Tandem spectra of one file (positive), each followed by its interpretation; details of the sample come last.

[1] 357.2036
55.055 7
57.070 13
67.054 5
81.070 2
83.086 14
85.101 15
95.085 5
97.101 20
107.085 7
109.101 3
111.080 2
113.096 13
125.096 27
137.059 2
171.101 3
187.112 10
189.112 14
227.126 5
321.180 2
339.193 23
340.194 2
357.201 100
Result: Candidate ion formulas, none certain: C15H34O7P+ (score 0.75, explains 88%); C20H30NaO4+ (score 0.22, explains 88%). If right, neutral C15H33O7P, [M+H]+. If C15H34O7P+: fragment formulas: 339.193 C15H32O6P+, 189.112 C9H17O4+, 187.112 C13H15O+, 171.101 C9H15O3+, 137.059 C8H9O2+, 125.096 C8H13O+, 113.096 C7H13O+, 111.080 C7H11O+, 109.101 C8H13+, 107.085 C8H11+, 97.101 C7H13+, 95.085 C7H11+, 85.101 C6H13+, 83.086 C6H11+, 81.070 C6H9+, 67.054 C5H7+, 57.070 C4H9+, 55.055 C4H7+. Mass differences fit H2O to 339.193. Elutes at 335 s.

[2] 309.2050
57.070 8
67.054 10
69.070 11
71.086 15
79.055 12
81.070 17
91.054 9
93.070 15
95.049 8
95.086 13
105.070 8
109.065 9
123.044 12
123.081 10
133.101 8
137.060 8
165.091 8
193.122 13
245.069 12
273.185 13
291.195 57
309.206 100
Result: A weak lead: FA 18:4;O2, C18H28O4, [M+H]+. Elutes at 332 s.
Assigned peaks: 309.206: C18H29O4+ (precursor) | 291.195: C18H27O3+ (loss of H2O) | 273.185: C18H25O2+ (loss of 2 H2O) | 193.122: C12H17O2+ | 165.091: C10H13O2+ | 137.060: C8H9O2+ | 133.101: C10H13+ | 123.081: C8H11O+ | 123.044: C7H7O2+ | 109.065: C7H9O+ | 105.070: C8H9+ | 95.086: C7H11+ | 95.049: C6H7O+ | 93.070: C7H9+ | 91.054: C7H7+ | 81.070: C6H9+ | 79.055: C6H7+ | 71.086: C5H11+ | 69.070: C5H9+ | 67.054: C5H7+ | 57.070: C4H9+

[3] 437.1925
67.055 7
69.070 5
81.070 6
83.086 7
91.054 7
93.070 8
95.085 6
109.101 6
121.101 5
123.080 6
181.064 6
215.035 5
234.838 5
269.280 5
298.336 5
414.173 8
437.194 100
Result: Best ion formula, uncertain: C24H30NaO6+. This scan alone may not settle the call. Elutes at 335 s.
Assigned peaks: 437.194: C24H30NaO6+ (precursor) | 215.035: C12H7O4+ | 181.064: C13H9O+ | 123.080: C8H11O+ | 121.101: C9H13+ | 109.101: C8H13+ | 95.085: C7H11+ | 93.070: C7H9+ | 91.054: C7H7+ | 83.086: C6H11+ | 81.070: C6H9+ | 69.070: C5H9+ | 67.055: C5H7+

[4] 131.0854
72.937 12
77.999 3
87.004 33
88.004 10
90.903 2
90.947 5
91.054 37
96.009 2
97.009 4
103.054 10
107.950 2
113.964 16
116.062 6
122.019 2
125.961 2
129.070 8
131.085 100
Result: Best ion formula, uncertain: C10H11+. Elutes at 338 s.

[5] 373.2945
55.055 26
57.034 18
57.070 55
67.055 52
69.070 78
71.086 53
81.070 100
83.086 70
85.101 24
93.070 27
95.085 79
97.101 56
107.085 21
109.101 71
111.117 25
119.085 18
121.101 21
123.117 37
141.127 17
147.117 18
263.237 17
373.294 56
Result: A weak lead: MG 18:1;O, C21H40O5, [M+H]+. Elutes at 337 s.
Assigned peaks: 373.294: C21H41O5+ (precursor) | 263.237: C18H31O+ | 147.117: C11H15+ | 141.127: C9H17O+ | 123.117: C9H15+ | 121.101: C9H13+ | 119.085: C9H11+ | 111.117: C8H15+ | 109.101: C8H13+ | 107.085: C8H11+ | 97.101: C7H13+ | 95.085: C7H11+ | 93.070: C7H9+ | 85.101: C6H13+ | 83.086: C6H11+ | 81.070: C6H9+ | 71.086: C5H11+ | 69.070: C5H9+ | 67.055: C5H7+ | 57.070: C4H9+ | 57.034: C3H5O+ | 55.055: C4H7+

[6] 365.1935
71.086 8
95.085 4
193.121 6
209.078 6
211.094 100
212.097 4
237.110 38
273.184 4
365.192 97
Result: Likely formula C18H30O6 ([M+Na]+, ion C18H30NaO6+). Elutes at 332 s.
Assigned peaks: 365.192: C18H30NaO6+ (precursor) | 273.184: C18H25O2+ (loss of H5NaO4) | 237.110: C11H18NaO4+ | 211.094: C9H16NaO4+ | 209.078: C9H14NaO4+ | 95.085: C7H11+ | 71.086: C5H11+

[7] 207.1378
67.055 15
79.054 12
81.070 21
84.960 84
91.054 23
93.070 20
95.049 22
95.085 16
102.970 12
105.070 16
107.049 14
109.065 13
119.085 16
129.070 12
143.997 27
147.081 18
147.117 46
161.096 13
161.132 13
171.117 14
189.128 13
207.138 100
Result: The ion is C13H19O2+. Elutes at 339 s.
Assigned peaks: 207.138: C13H19O2+ (precursor) | 189.128: C13H17O+ (loss of H2O) | 171.117: C13H15+ (loss of 2 H2O) | 161.132: C12H17+ (loss of CH2O2) | 161.096: C11H13O+ (loss of C2H6O) | 147.117: C11H15+ (loss of C2H4O2) | 147.081: C10H11O+ (loss of C3H8O) | 129.070: C10H9+ (loss of C3H10O2) | 119.085: C9H11+ (loss of C4H8O2) | 109.065: C7H9O+ (loss of C6H10O) | 107.049: C7H7O+ | 105.070: C8H9+ | 95.085: C7H11+ | 95.049: C6H7O+ | 93.070: C7H9+ | 91.054: C7H7+ | 81.070: C6H9+ | 79.054: C6H7+ | 67.055: C5H7+

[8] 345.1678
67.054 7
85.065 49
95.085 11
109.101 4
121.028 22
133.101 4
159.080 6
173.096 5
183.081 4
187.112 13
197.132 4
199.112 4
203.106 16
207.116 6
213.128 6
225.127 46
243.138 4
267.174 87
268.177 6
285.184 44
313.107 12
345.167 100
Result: Best ion formula, uncertain: C18H26NaO5+. This scan alone may not settle the call. Elutes at 336 s.
Assigned peaks: 345.167: C18H26NaO5+ (precursor) | 243.138: C16H19O2+ | 225.127: C16H17O+ | 213.128: C15H17O+ | 207.116: C16H15+ | 203.106: C13H15O2+ | 199.112: C14H15O+ | 197.132: C15H17+ | 187.112: C13H15O+ | 183.081: C13H11O+ | 173.096: C12H13O+ | 159.080: C11H11O+ | 133.101: C10H13+ | 121.028: C7H5O2+ | 109.101: C8H13+ | 95.085: C7H11+ | 85.065: C5H9O+ | 67.054: C5H7+

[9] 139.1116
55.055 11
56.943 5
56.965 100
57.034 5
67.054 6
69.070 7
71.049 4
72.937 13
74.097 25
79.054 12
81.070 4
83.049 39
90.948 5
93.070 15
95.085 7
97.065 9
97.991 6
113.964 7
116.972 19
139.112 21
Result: Likely formula C9H14O ([M+H]+, ion C9H15O+). Much of the strong signal is not assigned to this ion. Elutes at 338 s.

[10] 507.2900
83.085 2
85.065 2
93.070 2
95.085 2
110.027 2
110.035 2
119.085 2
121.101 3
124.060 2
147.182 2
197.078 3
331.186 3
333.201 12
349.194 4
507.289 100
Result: By mass alone: 121.101 C9H13+, 119.085 C9H11+, 110.035 C4H4N3O+, 95.085 C7H11+, 93.070 C7H9+, 85.065 C5H9O+, 83.085 C6H11+. Elutes at 332 s.

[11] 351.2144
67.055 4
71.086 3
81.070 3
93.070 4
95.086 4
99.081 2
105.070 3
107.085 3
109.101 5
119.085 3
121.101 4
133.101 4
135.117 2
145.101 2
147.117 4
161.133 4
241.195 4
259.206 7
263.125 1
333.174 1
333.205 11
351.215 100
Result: Best ion formula, uncertain: C18H32NaO5+. Another ion of the same compound would help confirm this. Elutes at 335 s.
Assigned peaks: 351.215: C18H32NaO5+ (precursor) | 263.125: C13H20NaO4+ (loss of C5H12O) | 259.206: C18H27O+ (loss of H5NaO4) | 161.133: C12H17+ | 147.117: C11H15+ | 145.101: C11H13+ | 135.117: C10H15+ | 133.101: C10H13+ | 121.101: C9H13+ | 119.085: C9H11+ | 109.101: C8H13+ | 107.085: C8H11+ | 105.070: C8H9+ | 99.081: C6H11O+ | 95.086: C7H11+ | 93.070: C7H9+ | 81.070: C6H9+ | 71.086: C5H11+ | 67.055: C5H7+

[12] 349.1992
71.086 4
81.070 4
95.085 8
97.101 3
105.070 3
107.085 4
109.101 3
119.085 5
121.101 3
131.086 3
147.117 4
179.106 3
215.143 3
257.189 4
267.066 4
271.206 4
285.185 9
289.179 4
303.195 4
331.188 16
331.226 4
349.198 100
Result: Likely formula C18H30O5 ([M+Na]+, ion C18H30NaO5+). This scan alone may not settle the call. Elutes at 338 s.
Assigned peaks: 349.198: C18H30NaO5+ (precursor) | 331.188: C18H28NaO4+ (loss of H2O) | 289.179: C18H25O3+ (loss of H5NaO2) | 257.189: C18H25O+ (loss of H5NaO4) | 215.143: C15H19O+ | 179.106: C11H15O2+ | 147.117: C11H15+ | 131.086: C10H11+ | 121.101: C9H13+ | 119.085: C9H11+ | 109.101: C8H13+ | 107.085: C8H11+ | 105.070: C8H9+ | 97.101: C7H13+ | 95.085: C7H11+ | 81.070: C6H9+ | 71.086: C5H11+

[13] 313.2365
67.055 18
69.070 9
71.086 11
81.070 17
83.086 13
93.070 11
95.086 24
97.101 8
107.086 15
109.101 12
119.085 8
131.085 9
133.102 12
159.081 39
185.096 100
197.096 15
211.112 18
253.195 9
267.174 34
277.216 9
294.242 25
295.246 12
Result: Best ion formula, uncertain: C18H33O4+. This scan alone may not settle the call. Elutes at 336 s.

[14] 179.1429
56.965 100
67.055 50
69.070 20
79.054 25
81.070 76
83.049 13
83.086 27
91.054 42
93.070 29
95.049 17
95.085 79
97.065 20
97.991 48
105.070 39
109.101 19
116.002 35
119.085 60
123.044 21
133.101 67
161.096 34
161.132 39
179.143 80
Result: The ion is C12H19O+. Elutes at 342 s.
Assigned peaks: 179.143: C12H19O+ (precursor) | 161.132: C12H17+ (loss of H2O) | 133.101: C10H13+ (loss of C2H6O) | 119.085: C9H11+ (loss of C3H8O) | 109.101: C8H13+ (loss of C4H6O) | 105.070: C8H9+ (loss of C4H10O) | 97.065: C6H9O+ (loss of C6H10) | 95.085: C7H11+ (loss of C5H8O) | 95.049: C6H7O+ (loss of C6H12) | 93.070: C7H9+ (loss of C5H10O) | 91.054: C7H7+ (loss of C5H12O) | 83.086: C6H11+ (loss of C6H8O) | 83.049: C5H7O+ (loss of C7H12) | 81.070: C6H9+ (loss of C6H10O) | 79.054: C6H7+ | 69.070: C5H9+ | 67.055: C5H7+

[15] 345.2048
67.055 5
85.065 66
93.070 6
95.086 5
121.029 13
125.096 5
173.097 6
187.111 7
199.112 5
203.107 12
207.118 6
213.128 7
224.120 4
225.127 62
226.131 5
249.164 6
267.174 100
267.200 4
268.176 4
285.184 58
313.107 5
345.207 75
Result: Likely formula C21H28O4 ([M+H]+, ion C21H29O4+). Likely class: Prenol lipids. Elutes at 337 s.
Assigned peaks: 345.207: C21H29O4+ (precursor) | 285.184: C19H25O2+ (loss of C2H4O2) | 267.174: C19H23O+ (loss of C2H6O3) | 249.164: C19H21+ (loss of C2H8O4) | 225.127: C16H17O+ | 213.128: C15H17O+ | 203.107: C13H15O2+ | 199.112: C14H15O+ | 187.111: C13H15O+ | 173.097: C12H13O+ | 125.096: C8H13O+ | 121.029: C7H5O2+ | 95.086: C7H11+ | 93.070: C7H9+ | 85.065: C5H9O+ | 67.055: C5H7+
Ranked candidates for C21H28O4 [M+H]+: COC(=O)C1(C)CCCC2(C)c3ccc(C(C)C)cc3C(=O)C(O)C12, p=0.07 | CC(C)c1ccc2c(c1)C(=O)C(O)C1C(C)(CC(=O)O)CCCC21C, p=0.04 | none of these, p=0.89

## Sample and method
Source given for the study: C57BL/6N
MS platform: Q Exactive
Preparation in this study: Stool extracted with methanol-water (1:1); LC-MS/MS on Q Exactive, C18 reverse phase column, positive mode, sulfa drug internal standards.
Time: surgery
Material: rodent bedding
Extract: methanol-water (1:1)
Method: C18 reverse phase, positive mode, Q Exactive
Latitude and longitude as deposited: 42.06 N, 87.67 W
Data set: ONR Primary - Stool
